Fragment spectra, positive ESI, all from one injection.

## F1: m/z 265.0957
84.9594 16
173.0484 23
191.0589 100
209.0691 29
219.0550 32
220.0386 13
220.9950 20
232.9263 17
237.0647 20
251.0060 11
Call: Mass differences fit C2H4 to 237.0647, C2H7N to 220.0386. tR 578 s.

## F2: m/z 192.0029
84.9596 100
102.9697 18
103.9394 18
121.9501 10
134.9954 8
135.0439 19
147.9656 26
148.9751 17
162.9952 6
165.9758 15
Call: Likely inorganic or metal-containing ion. tR 559 s.

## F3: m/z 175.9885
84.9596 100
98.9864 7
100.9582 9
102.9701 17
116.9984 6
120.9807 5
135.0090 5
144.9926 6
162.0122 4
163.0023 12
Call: Likely inorganic or metal-containing ion. tR 571 s.

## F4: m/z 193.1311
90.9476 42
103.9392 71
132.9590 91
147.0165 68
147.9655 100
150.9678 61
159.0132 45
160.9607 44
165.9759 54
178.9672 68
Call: Likely inorganic or metal-containing ion. tR 569 s.

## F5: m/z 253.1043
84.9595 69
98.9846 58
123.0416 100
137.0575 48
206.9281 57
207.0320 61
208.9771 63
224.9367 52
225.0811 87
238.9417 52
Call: Ion formula probably C11H18NaO5+. The call may need more than this one scan. Some main peaks are unassigned, so the spectrum may be mixed. tR 556 s.

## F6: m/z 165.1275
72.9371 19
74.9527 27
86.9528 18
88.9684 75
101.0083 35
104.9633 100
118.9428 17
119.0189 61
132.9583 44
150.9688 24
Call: Ion formula probably C11H17O+. Another ion of the same compound would help confirm this. Some main peaks are unassigned, so the spectrum may be mixed. tR 593 s.

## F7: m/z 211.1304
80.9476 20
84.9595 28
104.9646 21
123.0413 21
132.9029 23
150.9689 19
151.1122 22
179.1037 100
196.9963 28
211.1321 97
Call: Ion formula probably C10H20NaO3+. tR 564 s.

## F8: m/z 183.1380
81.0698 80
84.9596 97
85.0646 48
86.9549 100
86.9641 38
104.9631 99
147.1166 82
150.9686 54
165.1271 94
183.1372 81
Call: C11H19O2+; most likely C11H18O2 as [M+H]+. No structure assigned. tR 593 s.

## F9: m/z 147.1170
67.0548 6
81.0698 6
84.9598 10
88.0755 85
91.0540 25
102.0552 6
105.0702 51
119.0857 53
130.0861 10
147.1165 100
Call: Composition C11H15+; not identified further. May be an in-source fragment. tR 593 s.
Assigned peaks: 67.0548: C5H7+ (C6H8 lost) | 81.0698: C6H9+ (C5H6 lost) | 91.0540: C7H7+ (C4H8 lost) | 105.0702: C8H9+ (C3H6 lost) | 119.0857: C9H11+ (C2H4 lost) | 147.1165: C11H15+ (precursor)

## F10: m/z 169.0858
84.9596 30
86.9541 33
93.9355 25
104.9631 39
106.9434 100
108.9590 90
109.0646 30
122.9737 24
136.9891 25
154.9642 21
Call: C9H13O3+; most likely C9H12O3 as [M+H]+. No structure assigned. Some main peaks are unassigned, so the spectrum may be mixed. tR 556 s.

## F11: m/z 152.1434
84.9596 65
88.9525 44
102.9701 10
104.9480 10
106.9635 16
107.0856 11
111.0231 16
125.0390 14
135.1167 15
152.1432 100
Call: Ion formula probably C10H18N+. Another ion of the same compound would help confirm this. Some main peaks are unassigned, so the spectrum may be mixed. tR 584 s.

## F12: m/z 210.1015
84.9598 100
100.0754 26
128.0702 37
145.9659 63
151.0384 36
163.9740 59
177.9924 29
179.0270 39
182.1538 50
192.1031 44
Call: No confident match or formula. tR 546 s.

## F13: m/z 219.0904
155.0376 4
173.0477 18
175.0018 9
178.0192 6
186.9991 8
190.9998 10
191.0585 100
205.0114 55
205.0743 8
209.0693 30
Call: Mass differences fit C2H4 to 191.0585, C2H6O to 173.0477. tR 578 s.

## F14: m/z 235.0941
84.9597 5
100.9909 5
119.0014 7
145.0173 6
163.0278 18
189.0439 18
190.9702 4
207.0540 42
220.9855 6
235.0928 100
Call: Ion formula probably C11H16NaO4+. The call may need more than this one scan. tR 553 s.

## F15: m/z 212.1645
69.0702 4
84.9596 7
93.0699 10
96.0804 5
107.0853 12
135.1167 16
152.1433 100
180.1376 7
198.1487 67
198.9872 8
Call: C12H22NO2+; most likely C12H21NO2 as [M+H]+. No structure assigned. tR 584 s.
Candidates for C12H21NO2 [M+H]+, with the chance of each: methyl 10-cyanodecanoate, COC(=O)CCCCCCCCCC#N, p=0.27 | not listed, p=0.73
Assigned peaks: 69.0702: C5H9+ (C7H13NO2 lost) | 93.0699: C7H9+ (C5H13NO2 lost) | 96.0804: C6H10N+ (C6H12O2 lost) | 107.0853: C8H11+ (C4H11NO2 lost) | 135.1167: C10H15+ (C2H7NO2 lost) | 152.1433: C10H18N+ (C2H4O2 lost) | 180.1376: C11H18NO+ (CH4O lost) | 198.1487: C11H20NO2+ (CH2 lost)

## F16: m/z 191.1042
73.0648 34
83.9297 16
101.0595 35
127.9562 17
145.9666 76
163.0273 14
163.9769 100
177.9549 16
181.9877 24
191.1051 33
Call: Likely inorganic or metal-containing ion. A better scan would help confirm this. tR 556 s.

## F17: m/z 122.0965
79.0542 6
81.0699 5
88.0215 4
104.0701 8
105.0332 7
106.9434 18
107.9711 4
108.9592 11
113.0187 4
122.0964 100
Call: Ion formula probably C8H12N+. The call may need more than this one scan. tR 569 s.

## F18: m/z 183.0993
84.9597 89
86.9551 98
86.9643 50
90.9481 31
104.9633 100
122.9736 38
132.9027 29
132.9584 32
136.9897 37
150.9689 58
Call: Likely inorganic or metal-containing ion. tR 583 s.

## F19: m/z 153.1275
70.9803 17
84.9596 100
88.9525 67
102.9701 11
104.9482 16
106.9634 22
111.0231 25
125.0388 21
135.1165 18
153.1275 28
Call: Ion formula probably C10H17O+. Another ion of the same compound would help confirm this. Some main peaks are unassigned, so the spectrum may be mixed. tR 584 s.

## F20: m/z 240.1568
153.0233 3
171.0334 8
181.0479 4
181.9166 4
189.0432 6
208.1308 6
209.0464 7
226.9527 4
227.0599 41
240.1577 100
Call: Ion formula probably C11H23NNaO3+. Another ion of the same compound would help confirm this. tR 541 s.

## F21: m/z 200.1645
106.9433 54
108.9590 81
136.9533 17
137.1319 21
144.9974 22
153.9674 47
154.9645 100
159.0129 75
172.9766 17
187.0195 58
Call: Ion formula probably C11H22NO2+. Some main peaks are unassigned, so the spectrum may be mixed. tR 554 s.

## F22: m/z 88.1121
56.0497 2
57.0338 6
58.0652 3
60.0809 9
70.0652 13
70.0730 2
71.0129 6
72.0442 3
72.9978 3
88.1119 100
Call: C5H14N+; most likely C5H13N as [M+H]+. No structure assigned. tR 557 s.

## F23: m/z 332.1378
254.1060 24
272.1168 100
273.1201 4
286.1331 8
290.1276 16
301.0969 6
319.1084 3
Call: Mass differences fit C2H2O to 290.1276, C2H4O2 to 272.1168. tR 584 s.

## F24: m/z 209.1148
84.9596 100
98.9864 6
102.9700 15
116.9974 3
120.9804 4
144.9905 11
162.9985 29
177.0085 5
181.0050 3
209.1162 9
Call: Ion formula probably C10H18NaO3+. Another ion of the same compound would help confirm this. Some main peaks are unassigned, so the spectrum may be mixed. tR 566 s.

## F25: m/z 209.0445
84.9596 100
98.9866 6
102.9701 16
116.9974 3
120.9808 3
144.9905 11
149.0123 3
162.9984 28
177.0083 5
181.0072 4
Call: Reads as calcium adduct ion (CaC5H12N3O2Na+). tR 598 s.

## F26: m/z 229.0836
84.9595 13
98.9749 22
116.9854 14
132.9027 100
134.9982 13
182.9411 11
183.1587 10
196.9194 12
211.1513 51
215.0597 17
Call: Composition C9H18KO4+; not identified further. Another ion of the same compound would help confirm this. tR 544 s.

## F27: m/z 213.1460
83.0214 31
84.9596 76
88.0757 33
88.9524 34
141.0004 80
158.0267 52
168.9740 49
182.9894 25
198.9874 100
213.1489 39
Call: Not annotated. tR 574 s.

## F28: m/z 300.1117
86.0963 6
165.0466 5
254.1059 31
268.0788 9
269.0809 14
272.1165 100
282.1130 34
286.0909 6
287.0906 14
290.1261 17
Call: Mass differences fit CO to 272.1165, CH2O2 to 254.1059. tR 584 s.

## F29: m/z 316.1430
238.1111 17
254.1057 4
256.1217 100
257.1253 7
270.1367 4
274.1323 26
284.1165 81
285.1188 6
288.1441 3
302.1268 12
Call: Likely metal adduct ion. tR 593 s.

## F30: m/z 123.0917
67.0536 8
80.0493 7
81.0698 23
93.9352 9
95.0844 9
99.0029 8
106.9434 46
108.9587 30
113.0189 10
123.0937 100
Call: Unknown. tR 574 s.

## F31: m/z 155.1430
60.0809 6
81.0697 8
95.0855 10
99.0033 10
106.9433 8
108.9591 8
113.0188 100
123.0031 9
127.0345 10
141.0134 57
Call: C10H19O+; most likely C10H18O as [M+H]+. No structure assigned. Some main peaks are unassigned, so the spectrum may be mixed. tR 594 s.

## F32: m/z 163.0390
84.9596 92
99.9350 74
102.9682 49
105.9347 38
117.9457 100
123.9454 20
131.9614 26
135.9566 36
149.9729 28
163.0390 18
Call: Likely inorganic or metal-containing ion. tR 575 s.

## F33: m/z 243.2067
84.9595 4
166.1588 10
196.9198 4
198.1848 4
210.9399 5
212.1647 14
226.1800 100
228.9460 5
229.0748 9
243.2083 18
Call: Mass differences fit NH3 to 226.1800, CH5N to 212.1647. Formula candidates: C13H27N2O2+, score 0.89. The first would be C13H26N2O2 as [M+H]+. If C13H27N2O2+: main product ions: 226.1800 C13H24NO2+, 212.1647 C12H22NO2+, 198.1848 C12H24NO+, 166.1588 C11H20N+. tR 581 s.

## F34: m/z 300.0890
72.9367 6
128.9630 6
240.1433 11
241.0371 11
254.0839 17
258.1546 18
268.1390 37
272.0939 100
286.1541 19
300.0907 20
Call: Reads as iron adduct ion (FeC12H22NO4+). tR 593 s.

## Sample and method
Sample origin: Mus musculus
Acquired on: Q Exactive HF
Sample: material: pancreatic islets
Title: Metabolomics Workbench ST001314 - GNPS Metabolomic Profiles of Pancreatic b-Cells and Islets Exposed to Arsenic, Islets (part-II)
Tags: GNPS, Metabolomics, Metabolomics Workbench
